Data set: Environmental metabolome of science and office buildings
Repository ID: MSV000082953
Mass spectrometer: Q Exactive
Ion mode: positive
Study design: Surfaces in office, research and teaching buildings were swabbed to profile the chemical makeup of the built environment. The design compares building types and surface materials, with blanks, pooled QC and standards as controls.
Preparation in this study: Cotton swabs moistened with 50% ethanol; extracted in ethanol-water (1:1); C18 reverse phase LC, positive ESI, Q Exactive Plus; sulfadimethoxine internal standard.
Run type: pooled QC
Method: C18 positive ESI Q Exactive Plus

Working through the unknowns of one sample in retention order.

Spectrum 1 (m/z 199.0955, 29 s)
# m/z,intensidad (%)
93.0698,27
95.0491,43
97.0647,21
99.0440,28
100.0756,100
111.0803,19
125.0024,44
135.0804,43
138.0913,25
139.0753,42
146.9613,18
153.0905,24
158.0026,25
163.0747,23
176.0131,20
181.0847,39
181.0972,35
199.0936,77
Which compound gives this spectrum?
Precursor loses H2O to 181.0847, CH2O2 to 153.0905, C2H4O2 to 139.0753, CH2O2 + H2O to 135.0804. Small ions: 139.0753 C8H11O2+, 138.0913 C8H12NO+, 135.0804 C9H11O+, 111.0803 C7H11O+, 99.0440 C5H7O2+, 97.0647 C6H9O+, 95.0491 C6H7O+, 93.0698 C7H9+. No formula scored well. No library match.

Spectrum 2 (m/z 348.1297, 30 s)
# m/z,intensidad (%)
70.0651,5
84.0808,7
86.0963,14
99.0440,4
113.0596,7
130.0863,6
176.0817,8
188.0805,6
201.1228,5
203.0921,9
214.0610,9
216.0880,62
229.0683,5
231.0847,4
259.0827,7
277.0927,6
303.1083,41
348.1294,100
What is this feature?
[M+H]+ of C15H17N5O5; probably Kinetin Riboside, OCC1OC(n2cnc3c(NCc4ccco4)ncnc32)C(O)C1O or a near isomer.
Annotated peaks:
70.0651 C4H8N+
84.0808 C5H10N+
86.0963 C5H12N+
99.0440 C5H7O2+
113.0596 C6H9O2+
130.0863 C6H12NO2+
176.0817 C9H10N3O+ (loss of C6H8N2O4)
214.0610 C11H8N3O2+ (loss of C4H10N2O3)
216.0880 C10H10N5O+ (loss of C5H8O4)
259.0827 C12H11N4O3+ (loss of C3H7NO2)
277.0927 C12H13N4O4+ (loss of C3H5NO)
303.1083 C14H15N4O4+ (loss of CH3NO)
348.1294 C15H18N5O5+ precursor
Ranked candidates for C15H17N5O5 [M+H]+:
Kinetin Riboside, OCC1OC(n2cnc3c(NCc4ccco4)ncnc32)C(O)C1O 0.46
CC#Cc1nc(N)c2c(C(N)=O)cn(C3OC(CO)C(O)C3O)c2n1 0.06
none of these 0.48

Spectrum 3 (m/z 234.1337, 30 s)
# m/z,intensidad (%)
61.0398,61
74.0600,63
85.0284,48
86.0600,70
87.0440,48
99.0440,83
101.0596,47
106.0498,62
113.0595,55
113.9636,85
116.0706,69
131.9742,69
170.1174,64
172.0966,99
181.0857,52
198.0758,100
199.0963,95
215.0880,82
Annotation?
Best ion formula, uncertain: C10H20NO5+.
Annotated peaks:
85.0284 C4H5O2+ (loss of C6H15NO3)
87.0440 C4H7O2+ (loss of C6H13NO3)
99.0440 C5H7O2+ (loss of C5H13NO3)
101.0596 C5H9O2+ (loss of C5H11NO3)
113.0595 C6H9O2+ (loss of C4H11NO3)
170.1174 C9H16NO2+ (loss of CH2O2 + H2O)
172.0966 C8H14NO3+ (loss of C2H6O2)
181.0857 C10H13O3+ (loss of 2 H2O + NH3)
199.0963 C10H15O4+ (loss of H2O + NH3)
